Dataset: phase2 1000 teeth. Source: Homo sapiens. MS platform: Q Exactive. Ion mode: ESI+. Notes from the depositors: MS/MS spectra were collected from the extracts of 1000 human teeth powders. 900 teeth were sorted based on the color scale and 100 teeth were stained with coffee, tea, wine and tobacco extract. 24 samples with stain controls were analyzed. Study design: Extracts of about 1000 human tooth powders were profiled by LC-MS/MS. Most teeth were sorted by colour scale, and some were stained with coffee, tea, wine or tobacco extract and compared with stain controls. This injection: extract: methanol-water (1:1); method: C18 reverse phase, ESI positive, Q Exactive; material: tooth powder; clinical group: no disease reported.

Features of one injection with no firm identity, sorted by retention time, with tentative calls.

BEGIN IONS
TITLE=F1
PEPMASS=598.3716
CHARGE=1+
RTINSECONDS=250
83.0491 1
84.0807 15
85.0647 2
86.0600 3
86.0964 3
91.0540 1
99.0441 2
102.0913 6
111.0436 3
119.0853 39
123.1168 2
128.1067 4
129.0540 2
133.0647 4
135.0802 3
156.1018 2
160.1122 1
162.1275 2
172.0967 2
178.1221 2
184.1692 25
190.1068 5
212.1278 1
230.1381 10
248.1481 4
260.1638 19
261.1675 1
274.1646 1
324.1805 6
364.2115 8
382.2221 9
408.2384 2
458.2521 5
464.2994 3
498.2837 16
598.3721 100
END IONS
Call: Ranked ion formulas (unconfirmed): C35H52NO7+ (score 0.73, explains 100%). Under C35H52NO7+: main product ions: 498.2837 C29H40NO6+, 464.2994 C26H42NO6+, 458.2521 C26H36NO6+, 408.2384 C22H34NO6+, 382.2221 C20H32NO6+, 364.2115 C20H30NO5+, 324.1805 C17H26NO5+, 260.1638 C16H22NO2+, 248.1481 C11H22NO5+, 230.1381 C11H20NO4+, 190.1068 C8H16NO4+, 184.1692 C11H22NO+, 172.0967 C8H14NO3+, 135.0802 C9H11O+, 133.0647 C9H9O+, 129.0540 C6H9O3+, 123.1168 C9H15+, 119.0853 C9H11+, 111.0436 C6H7O2+, 99.0441 C5H7O2+, 85.0647 C5H9O+. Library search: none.

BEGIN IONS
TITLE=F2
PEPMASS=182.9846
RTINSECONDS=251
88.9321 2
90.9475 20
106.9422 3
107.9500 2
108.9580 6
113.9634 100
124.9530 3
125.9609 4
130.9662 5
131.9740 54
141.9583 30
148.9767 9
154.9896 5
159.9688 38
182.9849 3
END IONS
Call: Likely iron adduct ion: FeC5H7N2O2+. Confidence 0.91.

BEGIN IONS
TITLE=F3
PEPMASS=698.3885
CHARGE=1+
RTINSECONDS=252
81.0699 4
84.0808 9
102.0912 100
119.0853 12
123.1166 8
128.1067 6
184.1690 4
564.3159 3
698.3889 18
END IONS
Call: Ranked ion formulas (unconfirmed): C39H56NO10+ (score 0.59, explains 100%). Under C39H56NO10+: assigned ions: 184.1690 C11H22NO+, 128.1067 C7H14NO+, 123.1166 C9H15+, 119.0853 C9H11+, 102.0912 C5H12NO+, 84.0808 C5H10N+, 81.0699 C6H9+. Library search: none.

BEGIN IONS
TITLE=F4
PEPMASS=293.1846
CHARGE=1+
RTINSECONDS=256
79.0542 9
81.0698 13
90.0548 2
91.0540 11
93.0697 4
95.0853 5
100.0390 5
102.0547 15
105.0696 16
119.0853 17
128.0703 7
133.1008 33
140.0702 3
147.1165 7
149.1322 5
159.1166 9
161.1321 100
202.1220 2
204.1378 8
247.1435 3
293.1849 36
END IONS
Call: Ion formula probably C16H25N2O3+. Confidence 0.56.
Assigned peaks: m/z 79.0542 C6H7+; m/z 81.0698 C6H9+; m/z 91.0540 C7H7+; m/z 93.0697 C7H9+; m/z 95.0853 C7H11+ (loss of C9H14N2O3); m/z 100.0390 C4H6NO2+ (loss of C12H19NO); m/z 102.0547 C4H8NO2+ (loss of C12H17NO); m/z 105.0696 C8H9+ (loss of C8H16N2O3); m/z 119.0853 C9H11+ (loss of C7H14N2O3); m/z 128.0703 C6H10NO2+ (loss of C10H15NO); m/z 133.1008 C10H13+ (loss of C6H12N2O3); m/z 147.1165 C11H15+ (loss of C5H10N2O3); m/z 149.1322 C11H17+ (loss of C5H8N2O3); m/z 159.1166 C12H15+ (loss of C4H10N2O3); m/z 161.1321 C12H17+ (loss of C4H8N2O3); m/z 204.1378 C13H18NO+ (loss of C3H7NO2); m/z 293.1849 C16H25N2O3+ precursor

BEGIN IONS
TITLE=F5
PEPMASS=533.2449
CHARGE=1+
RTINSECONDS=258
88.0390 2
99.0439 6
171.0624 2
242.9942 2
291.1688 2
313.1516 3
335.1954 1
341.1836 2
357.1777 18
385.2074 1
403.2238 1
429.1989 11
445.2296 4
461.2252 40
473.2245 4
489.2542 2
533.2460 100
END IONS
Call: Ion formula probably C25H38N2NaO9+. Confidence 0.51.
Assigned peaks: m/z 88.0390 C3H6NO2+; m/z 99.0439 C5H7O2+; m/z 171.0624 C6H12NaO4+; m/z 313.1516 C16H22N2NaO3+; m/z 341.1836 C18H26N2NaO3+ (loss of C7H12O6); m/z 357.1777 C18H26N2NaO4+ (loss of C7H12O5); m/z 429.1989 C21H30N2NaO6+ (loss of C4H8O3); m/z 445.2296 C22H34N2NaO6+ (loss of C3H4O3); m/z 461.2252 C22H34N2NaO7+ (loss of C3H4O2); m/z 473.2245 C23H34N2NaO7+ (loss of C2H4O2); m/z 489.2542 C24H38N2NaO7+ (loss of CO2); m/z 533.2460 C25H38N2NaO9+ precursor

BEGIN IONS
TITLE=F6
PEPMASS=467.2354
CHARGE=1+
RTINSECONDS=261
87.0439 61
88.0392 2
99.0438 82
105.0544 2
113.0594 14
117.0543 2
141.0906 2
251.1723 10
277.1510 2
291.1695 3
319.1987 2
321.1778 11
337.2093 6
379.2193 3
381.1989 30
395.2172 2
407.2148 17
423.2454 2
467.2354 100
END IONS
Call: Likely formula C21H36N2O8 ([M+Na]+, ion C21H36N2NaO8+). Class: Carboxylic acids and derivatives. A better scan would help confirm this. Confidence 0.78.
Assigned peaks: m/z 87.0439 C4H7O2+; m/z 99.0438 C5H7O2+; m/z 113.0594 C6H9O2+; m/z 251.1723 C12H24N2NaO2+; m/z 291.1695 C16H23N2O3+ (loss of C5H13NaO5); m/z 321.1778 C15H26N2NaO4+ (loss of C6H10O4); m/z 337.2093 C16H30N2NaO4+ (loss of C5H6O4); m/z 381.1989 C17H30N2NaO6+ (loss of C4H6O2); m/z 407.2148 C19H32N2NaO6+ (loss of C2H4O2); m/z 467.2354 C21H36N2NaO8+ precursor

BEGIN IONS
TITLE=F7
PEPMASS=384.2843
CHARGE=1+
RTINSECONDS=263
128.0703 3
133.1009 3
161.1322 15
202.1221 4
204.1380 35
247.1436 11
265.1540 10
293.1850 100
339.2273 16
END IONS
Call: Neutral losses: C2H7N to 339.2273. Fragments with one fitting formula: 161.1322 C12H17+. Ranked ion formulas (unconfirmed): C20H38N3O4+ (score 0.10, explains 63%). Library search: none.

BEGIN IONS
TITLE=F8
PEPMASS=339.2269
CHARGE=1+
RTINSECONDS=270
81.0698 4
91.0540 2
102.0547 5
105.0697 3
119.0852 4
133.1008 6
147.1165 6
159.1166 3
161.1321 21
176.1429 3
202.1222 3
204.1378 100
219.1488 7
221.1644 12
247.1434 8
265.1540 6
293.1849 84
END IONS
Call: Likely formula C18H30N2O4 ([M+H]+, ion C18H31N2O4+). Confidence 0.71.
Assigned peaks: m/z 102.0547 C4H8NO2+; m/z 133.1008 C10H13+; m/z 147.1165 C11H15+ (loss of C7H16N2O4); m/z 161.1321 C12H17+ (loss of C6H14N2O4); m/z 204.1378 C13H18NO+ (loss of C5H13NO3); m/z 219.1488 C13H19N2O+ (loss of C5H12O3); m/z 221.1644 C13H21N2O+ (loss of C5H10O3); m/z 265.1540 C14H21N2O3+ (loss of C4H10O); m/z 293.1849 C16H25N2O3+ (loss of C2H6O)

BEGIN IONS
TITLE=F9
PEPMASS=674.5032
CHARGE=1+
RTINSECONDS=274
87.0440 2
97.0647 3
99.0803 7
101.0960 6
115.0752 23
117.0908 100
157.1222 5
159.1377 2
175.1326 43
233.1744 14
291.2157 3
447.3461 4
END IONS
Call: Likely PPG (11), CC(O)COC(C)COC(C)COC(C)COC(C)COC(C)COC(C)COC(C)COC(C)COC(C)COC(C)CO (C33H68O12, [M+NH4]+). Confidence 0.71.
Candidates for C33H68O12 [M+NH4]+, with the chance of each: 0.71 PPG (11), CC(O)COC(C)COC(C)COC(C)COC(C)COC(C)COC(C)COC(C)COC(C)COC(C)COC(C)CO; 0.29 other
Assigned peaks: m/z 99.0803 C6H11O+; m/z 101.0960 C6H13O+; m/z 115.0752 C6H11O2+; m/z 117.0908 C6H13O2+; m/z 157.1222 C9H17O2+; m/z 175.1326 C9H19O3+; m/z 233.1744 C12H25O4+

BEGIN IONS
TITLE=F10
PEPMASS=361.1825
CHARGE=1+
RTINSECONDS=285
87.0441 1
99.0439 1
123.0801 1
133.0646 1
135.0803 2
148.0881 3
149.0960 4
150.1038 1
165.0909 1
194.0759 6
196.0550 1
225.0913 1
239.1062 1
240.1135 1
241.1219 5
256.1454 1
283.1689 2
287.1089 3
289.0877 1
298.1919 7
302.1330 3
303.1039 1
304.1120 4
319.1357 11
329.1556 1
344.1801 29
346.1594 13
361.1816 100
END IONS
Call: Neutral losses: C3H6 to 319.1357. Ranked ion formulas (unconfirmed): C21H29O3S+ (score 0.87, explains 100%). Under C21H29O3S+: fragments: 319.1357 C18H23O3S+, 287.1089 C17H19O2S+, 283.1689 C19H23O2+, 241.1219 C16H17O2+, 225.0913 C15H13O2+, 149.0960 C10H13O+, 135.0803 C9H11O+, 133.0646 C9H9O+, 99.0439 C5H7O2+, 87.0441 C4H7O2+. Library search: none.

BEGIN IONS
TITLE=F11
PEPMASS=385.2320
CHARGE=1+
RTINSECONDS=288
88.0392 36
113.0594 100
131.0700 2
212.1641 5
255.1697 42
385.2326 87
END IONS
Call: [M+H]+ of C19H32N2O6; a weak lead is C=C(C)C(=O)OCCOC(=O)NC1CC(C)(C)CC(C)(CNC(=O)OC)C1 or something close to it. Confidence 0.51.
Candidates for C19H32N2O6 [M+H]+, with the chance of each: 0.41 C=C(C)C(=O)OCCOC(=O)NC1CC(C)(C)CC(C)(CNC(=O)OC)C1; 0.08 C=C(C)C(=O)OCCOC(=O)NCC1(C)CC(NC(=O)OC)CC(C)(C)C1 (in silico); 0.51 other
Assigned peaks: m/z 88.0392 C3H6NO2+; m/z 113.0594 C6H9O2+; m/z 212.1641 C12H22NO2+ (loss of C7H11NO4); m/z 255.1697 C13H23N2O3+ (loss of C6H10O3); m/z 385.2326 C19H33N2O6+ precursor

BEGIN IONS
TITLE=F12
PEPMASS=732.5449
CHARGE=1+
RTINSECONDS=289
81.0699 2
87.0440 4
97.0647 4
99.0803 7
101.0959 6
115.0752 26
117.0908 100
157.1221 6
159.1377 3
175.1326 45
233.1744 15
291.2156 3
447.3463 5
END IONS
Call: Likely PPG (12), CC(O)COC(C)COC(C)COC(C)COC(C)COC(C)COC(C)COC(C)COC(C)COC(C)COC(C)COC(C)CO (C36H74O13, [M+NH4]+). Confidence 0.89.
Candidates for C36H74O13 [M+NH4]+, with the chance of each: 0.89 PPG (12), CC(O)COC(C)COC(C)COC(C)COC(C)COC(C)COC(C)COC(C)COC(C)COC(C)COC(C)COC(C)CO; 0.11 other
Assigned peaks: m/z 97.0647 C6H9O+; m/z 99.0803 C6H11O+; m/z 101.0959 C6H13O+; m/z 115.0752 C6H11O2+; m/z 117.0908 C6H13O2+; m/z 157.1221 C9H17O2+; m/z 175.1326 C9H19O3+; m/z 233.1744 C12H25O4+

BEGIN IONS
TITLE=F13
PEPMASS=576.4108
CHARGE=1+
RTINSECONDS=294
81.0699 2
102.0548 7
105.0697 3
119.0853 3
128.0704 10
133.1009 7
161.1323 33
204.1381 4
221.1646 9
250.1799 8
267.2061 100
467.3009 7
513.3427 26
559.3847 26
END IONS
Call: Likely formula C31H50N4O5 ([M+NH4]+, ion C31H54N5O5+). Confidence 0.74.
Assigned peaks: m/z 102.0548 C4H8NO2+; m/z 128.0704 C6H10NO2+; m/z 133.1009 C10H13+; m/z 161.1323 C12H17+; m/z 221.1646 C13H21N2O+; m/z 250.1799 C15H24NO2+; m/z 267.2061 C15H27N2O2+; m/z 513.3427 C29H45N4O4+ (loss of C2H9NO); m/z 559.3847 C31H51N4O5+ (loss of NH3)

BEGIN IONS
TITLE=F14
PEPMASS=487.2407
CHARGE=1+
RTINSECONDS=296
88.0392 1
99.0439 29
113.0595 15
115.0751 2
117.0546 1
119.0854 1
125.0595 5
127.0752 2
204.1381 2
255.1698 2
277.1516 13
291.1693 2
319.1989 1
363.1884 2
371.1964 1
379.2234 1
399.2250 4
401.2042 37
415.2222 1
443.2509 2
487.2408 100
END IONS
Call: Fragments with one fitting formula: 125.0595 C7H9O2+, 113.0595 C6H9O2+, 99.0439 C5H7O2+. Formula: undetermined. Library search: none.

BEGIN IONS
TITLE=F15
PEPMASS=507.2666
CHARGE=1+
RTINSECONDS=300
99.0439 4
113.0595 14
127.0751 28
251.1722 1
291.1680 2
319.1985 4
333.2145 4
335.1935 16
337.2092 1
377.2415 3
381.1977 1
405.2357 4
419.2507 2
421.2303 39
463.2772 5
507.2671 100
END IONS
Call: Likely formula C24H40N2O8 ([M+Na]+, ion C24H40N2NaO8+). Confidence 0.92.
Candidates for C24H40N2O8 [M+Na]+, with the chance of each: 0.09 C=C(C)C(=O)OCCCOC(=O)NCCC(C)(C)CC(C)CNC(=O)OCCOC(=O)C(=C)C (in silico); 0.04 C=C(C)C(=O)OCCOC(=O)NCC(C)CC(C)(C)CCNC(=O)OCC(C)OC(=O)C(=C)C; 0.04 C=C(C)C(=O)OCCOC(=O)NCCCCCCCCCCNC(=O)OCCOC(=O)C(=C)C; 0.83 other
Assigned peaks: m/z 99.0439 C5H7O2+; m/z 113.0595 C6H9O2+; m/z 127.0751 C7H11O2+; m/z 291.1680 C14H24N2NaO3+; m/z 319.1985 C16H28N2NaO3+ (loss of C8H12O5); m/z 333.2145 C17H30N2NaO3+ (loss of C7H10O5); m/z 335.1935 C16H28N2NaO4+ (loss of C8H12O4); m/z 405.2357 C20H34N2NaO5+ (loss of C4H6O3); m/z 419.2507 C21H36N2NaO5+ (loss of C3H4O3); m/z 421.2303 C20H34N2NaO6+ (loss of C4H6O2); m/z 463.2772 C23H40N2NaO6+ (loss of CO2); m/z 507.2671 C24H40N2NaO8+ precursor

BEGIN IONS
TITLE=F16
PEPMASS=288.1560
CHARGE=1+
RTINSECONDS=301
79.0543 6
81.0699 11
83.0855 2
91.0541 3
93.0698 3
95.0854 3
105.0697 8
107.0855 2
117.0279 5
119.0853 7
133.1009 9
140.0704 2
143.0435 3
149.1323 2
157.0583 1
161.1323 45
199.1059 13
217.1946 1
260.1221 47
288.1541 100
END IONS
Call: Fragments with one fitting formula: 161.1323 C12H17+, 140.0704 C7H10NO2+, 133.1009 C10H13+, 119.0853 C9H11+, 107.0855 C8H11+, 105.0697 C8H9+, 95.0854 C7H11+, 93.0698 C7H9+, 91.0541 C7H7+, 81.0699 C6H9+, 79.0543 C6H7+. Formula: undetermined. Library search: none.
